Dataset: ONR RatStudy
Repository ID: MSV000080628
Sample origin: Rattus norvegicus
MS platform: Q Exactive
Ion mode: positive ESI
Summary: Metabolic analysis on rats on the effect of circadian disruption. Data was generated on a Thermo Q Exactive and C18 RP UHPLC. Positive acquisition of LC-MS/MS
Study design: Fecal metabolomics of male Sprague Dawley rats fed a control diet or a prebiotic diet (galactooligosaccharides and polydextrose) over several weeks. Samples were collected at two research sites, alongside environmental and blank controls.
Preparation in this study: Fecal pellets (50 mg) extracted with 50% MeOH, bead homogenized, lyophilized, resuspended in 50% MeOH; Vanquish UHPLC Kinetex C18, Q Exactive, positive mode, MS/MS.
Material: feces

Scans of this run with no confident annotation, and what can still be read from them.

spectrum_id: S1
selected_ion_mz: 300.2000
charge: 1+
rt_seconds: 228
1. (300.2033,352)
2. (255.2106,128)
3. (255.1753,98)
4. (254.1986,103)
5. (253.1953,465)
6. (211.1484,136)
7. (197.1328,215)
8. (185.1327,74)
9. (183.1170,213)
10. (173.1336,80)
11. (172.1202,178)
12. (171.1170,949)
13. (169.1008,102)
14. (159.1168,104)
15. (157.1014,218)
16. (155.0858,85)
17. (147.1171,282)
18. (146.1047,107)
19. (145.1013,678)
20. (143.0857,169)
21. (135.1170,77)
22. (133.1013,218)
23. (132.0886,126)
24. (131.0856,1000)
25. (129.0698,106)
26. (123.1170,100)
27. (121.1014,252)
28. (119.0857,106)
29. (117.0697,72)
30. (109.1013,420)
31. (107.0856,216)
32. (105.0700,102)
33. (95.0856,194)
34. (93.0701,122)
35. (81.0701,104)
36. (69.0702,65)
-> Low-mass fragments fit 135.1170 C10H15+, 123.1170 C9H15+, 121.1014 C9H13+, 109.1013 C8H13+, 107.0856 C8H11+, 95.0856 C7H11+, 93.0701 C7H9+, 81.0701 C6H9+, 69.0702 C5H9+. No formula scored well. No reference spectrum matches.

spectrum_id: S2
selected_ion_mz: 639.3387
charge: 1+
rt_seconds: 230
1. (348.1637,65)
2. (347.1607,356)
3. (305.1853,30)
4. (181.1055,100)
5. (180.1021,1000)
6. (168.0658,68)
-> C34H47N4O8+; most likely C34H46N4O8 as [M+H]+. No structure assigned. Class: Tetrapyrroles and derivatives.
Fragment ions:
347.1607 = C18H23N2O5+
180.1021 = C10H14NO2+
168.0658 = C8H10NO3+

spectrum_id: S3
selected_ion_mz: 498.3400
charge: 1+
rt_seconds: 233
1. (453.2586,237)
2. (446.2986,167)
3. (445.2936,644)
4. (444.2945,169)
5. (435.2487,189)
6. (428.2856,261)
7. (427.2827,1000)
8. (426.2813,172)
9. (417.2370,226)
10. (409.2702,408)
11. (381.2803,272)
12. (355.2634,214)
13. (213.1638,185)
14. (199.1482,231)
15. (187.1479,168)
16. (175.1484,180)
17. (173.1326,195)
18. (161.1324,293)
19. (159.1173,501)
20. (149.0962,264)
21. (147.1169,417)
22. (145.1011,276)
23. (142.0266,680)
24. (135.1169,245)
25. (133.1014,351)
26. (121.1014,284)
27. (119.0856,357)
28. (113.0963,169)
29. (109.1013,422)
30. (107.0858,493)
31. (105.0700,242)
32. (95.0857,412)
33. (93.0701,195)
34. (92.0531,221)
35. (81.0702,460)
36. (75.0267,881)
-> Tentative composition C27H48NO7+. This ion alone may not settle the call.
Fragment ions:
445.2936 = C27H41O5+ (loss of 2 H2O + NH3)
444.2945 = C23H42NO7+ (loss of C4H6)
427.2827 = C27H39O4+ (loss of H9NO3)
381.2803 = C26H37O2+
355.2634 = C24H35O2+
213.1638 = C16H21+
199.1482 = C15H19+
187.1479 = C14H19+
175.1484 = C13H19+
173.1326 = C13H17+
161.1324 = C12H17+
159.1173 = C12H15+
149.0962 = C10H13O+
147.1169 = C11H15+
145.1011 = C11H13+
142.0266 = C6H6O4+•
135.1169 = C10H15+
133.1014 = C10H13+
121.1014 = C9H13+
119.0856 = C9H11+
113.0963 = C7H13O+
109.1013 = C8H13+
107.0858 = C8H11+
105.0700 = C8H9+
95.0857 = C7H11+
93.0701 = C7H9+
81.0702 = C6H9+

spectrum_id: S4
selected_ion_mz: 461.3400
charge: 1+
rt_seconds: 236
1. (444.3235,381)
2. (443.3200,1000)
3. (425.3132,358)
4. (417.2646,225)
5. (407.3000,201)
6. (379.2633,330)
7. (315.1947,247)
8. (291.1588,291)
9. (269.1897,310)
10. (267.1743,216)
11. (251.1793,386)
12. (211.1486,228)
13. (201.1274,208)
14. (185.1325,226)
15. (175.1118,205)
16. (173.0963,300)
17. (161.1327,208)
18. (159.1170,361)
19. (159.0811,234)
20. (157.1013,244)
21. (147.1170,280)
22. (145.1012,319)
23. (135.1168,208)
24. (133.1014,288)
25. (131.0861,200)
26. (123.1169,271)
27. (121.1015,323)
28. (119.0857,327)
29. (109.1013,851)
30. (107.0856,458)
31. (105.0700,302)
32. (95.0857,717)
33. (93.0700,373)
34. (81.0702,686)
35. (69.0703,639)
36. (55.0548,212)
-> Low-mass fragments fit 161.1327 C12H17+, 159.1170 C12H15+, 157.1013 C12H13+, 147.1170 C11H15+, 145.1012 C11H13+, 135.1168 C10H15+, 133.1014 C10H13+, 131.0861 C10H11+, 123.1169 C9H15+, 121.1015 C9H13+, 119.0857 C9H11+, 109.1013 C8H13+, 107.0856 C8H11+, 105.0700 C8H9+, 95.0857 C7H11+, 93.0700 C7H9+, 81.0702 C6H9+, 69.0703 C5H9+, 55.0548 C4H7+. No formula scored well. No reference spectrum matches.

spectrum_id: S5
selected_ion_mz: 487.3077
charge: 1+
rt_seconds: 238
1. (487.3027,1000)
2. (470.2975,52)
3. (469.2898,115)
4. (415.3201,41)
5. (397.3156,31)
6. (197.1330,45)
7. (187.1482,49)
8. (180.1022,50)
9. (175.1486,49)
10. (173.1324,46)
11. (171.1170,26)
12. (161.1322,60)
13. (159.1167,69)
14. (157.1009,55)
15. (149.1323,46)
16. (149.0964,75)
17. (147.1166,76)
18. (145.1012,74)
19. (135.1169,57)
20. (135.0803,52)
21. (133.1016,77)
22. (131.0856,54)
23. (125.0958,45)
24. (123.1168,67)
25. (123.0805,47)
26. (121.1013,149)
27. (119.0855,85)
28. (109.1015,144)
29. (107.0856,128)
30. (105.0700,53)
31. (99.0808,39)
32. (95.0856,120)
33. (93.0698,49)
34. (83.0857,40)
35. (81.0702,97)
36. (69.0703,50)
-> Tentative composition C29H43O6+.
Fragment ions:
487.3027 = precursor
415.3201 = C27H43O3+ (loss of C2O3)
197.1330 = C15H17+
187.1482 = C14H19+
175.1486 = C13H19+
173.1324 = C13H17+
171.1170 = C13H15+
161.1322 = C12H17+
159.1167 = C12H15+
157.1009 = C12H13+
149.1323 = C11H17+
149.0964 = C10H13O+
147.1166 = C11H15+
145.1012 = C11H13+
135.1169 = C10H15+
135.0803 = C9H11O+
133.1016 = C10H13+
131.0856 = C10H11+
125.0958 = C8H13O+
123.1168 = C9H15+
123.0805 = C8H11O+
121.1013 = C9H13+
119.0855 = C9H11+
109.1015 = C8H13+
107.0856 = C8H11+
105.0700 = C8H9+
99.0808 = C6H11O+
95.0856 = C7H11+
93.0698 = C7H9+
83.0857 = C6H11+
81.0702 = C6H9+
69.0703 = C5H9+

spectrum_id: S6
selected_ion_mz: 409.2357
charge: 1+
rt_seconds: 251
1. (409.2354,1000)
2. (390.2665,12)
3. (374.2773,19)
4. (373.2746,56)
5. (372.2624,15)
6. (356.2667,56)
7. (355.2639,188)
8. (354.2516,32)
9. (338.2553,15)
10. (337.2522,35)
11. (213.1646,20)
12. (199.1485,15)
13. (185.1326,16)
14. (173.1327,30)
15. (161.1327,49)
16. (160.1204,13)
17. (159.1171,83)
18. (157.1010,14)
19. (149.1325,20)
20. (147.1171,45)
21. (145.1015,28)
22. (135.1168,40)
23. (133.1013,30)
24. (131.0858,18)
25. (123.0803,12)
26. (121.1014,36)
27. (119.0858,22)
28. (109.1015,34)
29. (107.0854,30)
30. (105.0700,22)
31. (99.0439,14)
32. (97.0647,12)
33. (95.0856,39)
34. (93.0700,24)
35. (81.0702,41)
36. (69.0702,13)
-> Tentative composition C24H34NaO4+.
Fragment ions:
409.2354 = precursor
213.1646 = C16H21+
199.1485 = C15H19+
185.1326 = C14H17+
173.1327 = C13H17+
161.1327 = C12H17+
159.1171 = C12H15+
157.1010 = C12H13+
149.1325 = C11H17+
147.1171 = C11H15+
145.1015 = C11H13+
135.1168 = C10H15+
133.1013 = C10H13+
131.0858 = C10H11+
123.0803 = C8H11O+
121.1014 = C9H13+
119.0858 = C9H11+
109.1015 = C8H13+
107.0854 = C8H11+
105.0700 = C8H9+
99.0439 = C5H7O2+
97.0647 = C6H9O+
95.0856 = C7H11+
93.0700 = C7H9+
81.0702 = C6H9+
69.0702 = C5H9+

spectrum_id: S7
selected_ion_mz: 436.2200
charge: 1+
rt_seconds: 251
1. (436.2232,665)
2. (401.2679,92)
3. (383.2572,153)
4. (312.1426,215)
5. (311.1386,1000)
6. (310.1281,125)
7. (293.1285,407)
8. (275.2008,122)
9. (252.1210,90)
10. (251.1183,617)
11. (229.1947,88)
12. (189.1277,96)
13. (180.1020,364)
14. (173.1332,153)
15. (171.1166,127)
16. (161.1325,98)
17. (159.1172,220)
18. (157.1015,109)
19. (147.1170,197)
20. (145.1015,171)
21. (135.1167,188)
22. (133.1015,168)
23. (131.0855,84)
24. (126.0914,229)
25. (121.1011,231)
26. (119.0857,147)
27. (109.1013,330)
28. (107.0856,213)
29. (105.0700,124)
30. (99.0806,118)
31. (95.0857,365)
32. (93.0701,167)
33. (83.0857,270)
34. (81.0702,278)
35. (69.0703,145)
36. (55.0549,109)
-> Low-mass fragments fit 173.1332 C13H17+, 171.1166 C13H15+, 161.1325 C12H17+, 159.1172 C12H15+, 157.1015 C12H13+, 147.1170 C11H15+, 145.1015 C11H13+, 135.1167 C10H15+, 133.1015 C10H13+, 131.0855 C10H11+, 121.1011 C9H13+, 119.0857 C9H11+, 109.1013 C8H13+, 107.0856 C8H11+, 105.0700 C8H9+, 95.0857 C7H11+, 93.0701 C7H9+, 83.0857 C6H11+, 81.0702 C6H9+, 69.0703 C5H9+, 55.0549 C4H7+. No formula scored well. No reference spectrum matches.

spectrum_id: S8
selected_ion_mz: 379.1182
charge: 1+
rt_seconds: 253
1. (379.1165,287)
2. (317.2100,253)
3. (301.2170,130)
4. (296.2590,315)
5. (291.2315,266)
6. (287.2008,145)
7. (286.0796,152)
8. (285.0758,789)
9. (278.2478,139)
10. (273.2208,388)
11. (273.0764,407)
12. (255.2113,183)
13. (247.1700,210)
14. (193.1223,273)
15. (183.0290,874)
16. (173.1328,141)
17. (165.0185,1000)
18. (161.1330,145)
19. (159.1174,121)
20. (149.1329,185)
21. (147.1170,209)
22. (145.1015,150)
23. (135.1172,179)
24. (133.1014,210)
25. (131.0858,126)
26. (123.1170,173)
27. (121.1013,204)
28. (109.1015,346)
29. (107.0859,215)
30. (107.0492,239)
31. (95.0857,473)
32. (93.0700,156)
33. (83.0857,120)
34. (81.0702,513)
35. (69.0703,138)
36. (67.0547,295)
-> C22H19O6+; most likely C22H18O6 as [M+H]+. No structure assigned. This scan alone may not settle the call.
Fragment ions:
379.1165 = precursor
285.0758 = C16H13O5+ (loss of C6H6O)
273.0764 = C15H13O5+
183.0290 = C8H7O5+
165.0185 = C8H5O4+
145.1015 = C11H13+
133.1014 = C10H13+
131.0858 = C10H11+
107.0859 = C8H11+
107.0492 = C7H7O+
95.0857 = C7H11+
93.0700 = C7H9+
83.0857 = C6H11+
81.0702 = C6H9+
69.0703 = C5H9+
67.0547 = C5H7+
Ranked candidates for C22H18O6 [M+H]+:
Phelligrin A, O=C1CC(c2ccc(O)cc2)Oc2cc(O)c(Cc3ccccc3O)c(O)c21 (0.11)
O=C1CC(c2ccc(O)cc2)Oc2c(Cc3ccccc3O)c(O)cc(O)c21 (in silico) (0.03)
not listed (0.86)

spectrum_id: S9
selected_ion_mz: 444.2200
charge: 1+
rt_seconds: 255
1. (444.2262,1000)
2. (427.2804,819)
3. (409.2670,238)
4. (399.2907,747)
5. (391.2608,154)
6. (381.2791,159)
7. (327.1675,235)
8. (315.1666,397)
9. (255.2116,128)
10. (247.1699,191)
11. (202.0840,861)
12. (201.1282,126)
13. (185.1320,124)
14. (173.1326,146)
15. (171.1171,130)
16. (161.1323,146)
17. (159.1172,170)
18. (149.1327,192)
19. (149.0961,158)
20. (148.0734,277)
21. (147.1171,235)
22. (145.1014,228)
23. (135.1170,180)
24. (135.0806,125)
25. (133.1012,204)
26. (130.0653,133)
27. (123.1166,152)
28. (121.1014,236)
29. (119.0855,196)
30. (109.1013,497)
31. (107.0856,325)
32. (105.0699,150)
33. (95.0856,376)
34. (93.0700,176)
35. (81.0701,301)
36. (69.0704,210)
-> Low-mass fragments fit 173.1326 C13H17+, 171.1171 C13H15+, 161.1323 C12H17+, 159.1172 C12H15+, 149.1327 C11H17+, 147.1171 C11H15+, 145.1014 C11H13+, 135.1170 C10H15+, 133.1012 C10H13+, 130.0653 C9H8N+, 123.1166 C9H15+, 121.1014 C9H13+, 119.0855 C9H11+, 109.1013 C8H13+, 107.0856 C8H11+, 105.0699 C8H9+, 95.0856 C7H11+, 93.0700 C7H9+, 81.0701 C6H9+, 69.0704 C5H9+. Commonly read as 130.0653 (indole methylene), though other structures fit. No formula scored well. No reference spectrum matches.

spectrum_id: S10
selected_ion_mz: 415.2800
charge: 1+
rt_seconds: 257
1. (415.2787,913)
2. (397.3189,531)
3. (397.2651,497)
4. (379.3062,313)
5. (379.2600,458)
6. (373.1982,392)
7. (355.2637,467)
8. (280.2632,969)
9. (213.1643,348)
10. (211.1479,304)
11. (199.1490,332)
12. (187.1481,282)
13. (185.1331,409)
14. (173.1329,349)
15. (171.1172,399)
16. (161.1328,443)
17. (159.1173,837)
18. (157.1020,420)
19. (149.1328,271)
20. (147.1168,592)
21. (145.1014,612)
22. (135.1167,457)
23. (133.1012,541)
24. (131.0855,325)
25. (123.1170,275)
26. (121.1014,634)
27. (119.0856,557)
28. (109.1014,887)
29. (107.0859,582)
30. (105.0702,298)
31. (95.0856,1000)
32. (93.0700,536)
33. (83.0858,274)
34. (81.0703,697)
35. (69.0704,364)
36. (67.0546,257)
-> Precursor loses 2 H2O to 379.2600. Low-mass fragments fit 173.1329 C13H17+, 171.1172 C13H15+, 161.1328 C12H17+, 159.1173 C12H15+, 157.1020 C12H13+, 149.1328 C11H17+, 147.1168 C11H15+, 145.1014 C11H13+, 135.1167 C10H15+, 133.1012 C10H13+, 131.0855 C10H11+, 123.1170 C9H15+, 121.1014 C9H13+, 119.0856 C9H11+, 109.1014 C8H13+, 107.0859 C8H11+, 105.0702 C8H9+, 95.0856 C7H11+, 93.0700 C7H9+, 83.0858 C6H11+, 81.0703 C6H9+, 69.0704 C5H9+, 67.0546 C5H7+. Ranked ion formulas (unconfirmed): C21H39N2O6+ 0.31. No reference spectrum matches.

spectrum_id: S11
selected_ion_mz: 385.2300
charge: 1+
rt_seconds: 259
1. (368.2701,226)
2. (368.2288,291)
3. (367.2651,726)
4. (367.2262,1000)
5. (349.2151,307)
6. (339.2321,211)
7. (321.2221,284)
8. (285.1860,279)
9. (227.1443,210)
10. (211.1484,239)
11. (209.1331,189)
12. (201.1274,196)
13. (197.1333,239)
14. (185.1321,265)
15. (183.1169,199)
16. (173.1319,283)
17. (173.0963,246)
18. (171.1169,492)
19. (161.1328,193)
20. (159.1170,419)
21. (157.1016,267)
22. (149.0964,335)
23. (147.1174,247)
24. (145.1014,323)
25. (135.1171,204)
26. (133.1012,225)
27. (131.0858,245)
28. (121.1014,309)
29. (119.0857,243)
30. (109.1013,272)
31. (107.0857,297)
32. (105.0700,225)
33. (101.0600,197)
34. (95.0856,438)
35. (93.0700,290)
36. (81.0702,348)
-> Low-mass fragments fit 173.1319 C13H17+, 171.1169 C13H15+, 161.1328 C12H17+, 159.1170 C12H15+, 157.1016 C12H13+, 149.0964 C10H13O+, 147.1174 C11H15+, 145.1014 C11H13+, 135.1171 C10H15+, 133.1012 C10H13+, 131.0858 C10H11+, 121.1014 C9H13+, 119.0857 C9H11+, 109.1013 C8H13+, 107.0857 C8H11+, 105.0700 C8H9+, 101.0600 C5H9O2+, 95.0856 C7H11+, 93.0700 C7H9+, 81.0702 C6H9+. No formula scored well. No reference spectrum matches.

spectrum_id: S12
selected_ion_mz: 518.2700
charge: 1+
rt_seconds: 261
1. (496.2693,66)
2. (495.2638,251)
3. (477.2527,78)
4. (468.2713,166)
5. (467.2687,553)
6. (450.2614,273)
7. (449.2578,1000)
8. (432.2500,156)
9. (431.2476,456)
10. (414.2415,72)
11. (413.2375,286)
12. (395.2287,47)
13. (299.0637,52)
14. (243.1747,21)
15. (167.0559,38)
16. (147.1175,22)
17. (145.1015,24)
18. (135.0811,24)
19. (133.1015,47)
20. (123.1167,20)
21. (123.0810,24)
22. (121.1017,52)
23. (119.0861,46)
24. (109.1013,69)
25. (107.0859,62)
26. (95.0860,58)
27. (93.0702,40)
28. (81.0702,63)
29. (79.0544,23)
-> Low-mass fragments fit 121.1017 C9H13+, 109.1013 C8H13+, 107.0859 C8H11+, 95.0860 C7H11+, 81.0702 C6H9+. No formula scored well. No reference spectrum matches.

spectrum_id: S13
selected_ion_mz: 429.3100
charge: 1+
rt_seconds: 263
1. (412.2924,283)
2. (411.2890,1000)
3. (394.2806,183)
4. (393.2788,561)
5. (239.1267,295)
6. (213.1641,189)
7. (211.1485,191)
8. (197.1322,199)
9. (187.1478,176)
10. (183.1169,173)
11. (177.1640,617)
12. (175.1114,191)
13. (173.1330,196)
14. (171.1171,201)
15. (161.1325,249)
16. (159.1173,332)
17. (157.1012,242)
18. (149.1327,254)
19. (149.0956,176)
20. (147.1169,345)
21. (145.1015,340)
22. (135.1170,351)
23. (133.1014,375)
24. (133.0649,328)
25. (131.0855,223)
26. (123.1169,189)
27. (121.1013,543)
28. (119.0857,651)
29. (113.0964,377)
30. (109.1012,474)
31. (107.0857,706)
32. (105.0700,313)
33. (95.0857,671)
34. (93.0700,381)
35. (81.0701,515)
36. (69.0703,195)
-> Low-mass fragments fit 173.1330 C13H17+, 171.1171 C13H15+, 161.1325 C12H17+, 159.1173 C12H15+, 157.1012 C12H13+, 149.1327 C11H17+, 147.1169 C11H15+, 145.1015 C11H13+, 135.1170 C10H15+, 133.1014 C10H13+, 131.0855 C10H11+, 123.1169 C9H15+, 121.1013 C9H13+, 119.0857 C9H11+, 113.0964 C7H13O+, 109.1012 C8H13+, 107.0857 C8H11+, 105.0700 C8H9+, 95.0857 C7H11+, 93.0700 C7H9+, 81.0701 C6H9+, 69.0703 C5H9+. No formula scored well. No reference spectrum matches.

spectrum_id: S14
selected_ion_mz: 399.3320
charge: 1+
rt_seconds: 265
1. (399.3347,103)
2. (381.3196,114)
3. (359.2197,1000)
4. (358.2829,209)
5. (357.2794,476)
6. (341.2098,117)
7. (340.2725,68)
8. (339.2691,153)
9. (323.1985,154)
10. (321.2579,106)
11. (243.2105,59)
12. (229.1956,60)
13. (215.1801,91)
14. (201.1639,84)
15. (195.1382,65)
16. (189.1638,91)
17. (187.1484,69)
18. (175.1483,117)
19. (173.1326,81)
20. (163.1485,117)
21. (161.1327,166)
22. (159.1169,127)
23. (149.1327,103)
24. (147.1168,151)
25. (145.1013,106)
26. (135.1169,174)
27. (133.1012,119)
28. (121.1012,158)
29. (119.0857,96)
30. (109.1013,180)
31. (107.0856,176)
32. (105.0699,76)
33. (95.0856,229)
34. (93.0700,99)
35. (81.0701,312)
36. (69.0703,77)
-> Low-mass fragments fit 173.1326 C13H17+, 163.1485 C12H19+, 161.1327 C12H17+, 159.1169 C12H15+, 149.1327 C11H17+, 147.1168 C11H15+, 145.1013 C11H13+, 135.1169 C10H15+, 133.1012 C10H13+, 121.1012 C9H13+, 119.0857 C9H11+, 109.1013 C8H13+, 107.0856 C8H11+, 105.0699 C8H9+, 95.0856 C7H11+, 93.0700 C7H9+, 81.0701 C6H9+, 69.0703 C5H9+. No formula scored well. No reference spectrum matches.

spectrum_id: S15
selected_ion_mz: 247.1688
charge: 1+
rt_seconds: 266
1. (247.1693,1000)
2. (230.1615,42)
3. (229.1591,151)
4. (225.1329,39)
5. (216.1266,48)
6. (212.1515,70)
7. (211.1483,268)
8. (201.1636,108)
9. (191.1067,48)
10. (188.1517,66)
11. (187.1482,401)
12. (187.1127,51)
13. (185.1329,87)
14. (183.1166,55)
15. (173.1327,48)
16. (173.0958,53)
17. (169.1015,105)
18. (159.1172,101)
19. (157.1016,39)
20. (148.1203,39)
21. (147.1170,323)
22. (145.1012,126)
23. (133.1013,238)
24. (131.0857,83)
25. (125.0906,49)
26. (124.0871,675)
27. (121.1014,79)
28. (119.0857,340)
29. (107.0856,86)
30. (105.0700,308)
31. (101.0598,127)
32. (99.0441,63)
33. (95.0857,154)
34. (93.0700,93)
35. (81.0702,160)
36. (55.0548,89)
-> Composition C16H23O2+; not identified further.
Fragment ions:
247.1693 = precursor
229.1591 = C16H21O+ (loss of H2O)
211.1483 = C16H19+ (loss of 2 H2O)
201.1636 = C15H21+ (loss of CH2O2)
191.1067 = C12H15O2+ (loss of C4H8)
187.1482 = C14H19+ (loss of C2H4O2)
187.1127 = C13H15O+ (loss of C3H8O)
185.1329 = C14H17+ (loss of C2H6O2)
183.1166 = C14H15+ (loss of C2H8O2)
173.1327 = C13H17+ (loss of C3H6O2)
173.0958 = C12H13O+ (loss of C4H10O)
169.1015 = C13H13+ (loss of C3H10O2)
159.1172 = C12H15+ (loss of C4H8O2)
157.1016 = C12H13+ (loss of C4H10O2)
147.1170 = C11H15+
145.1012 = C11H13+
133.1013 = C10H13+
131.0857 = C10H11+
121.1014 = C9H13+
119.0857 = C9H11+
107.0856 = C8H11+
105.0700 = C8H9+
101.0598 = C5H9O2+
99.0441 = C5H7O2+
95.0857 = C7H11+
93.0700 = C7H9+
81.0702 = C6H9+
55.0548 = C4H7+
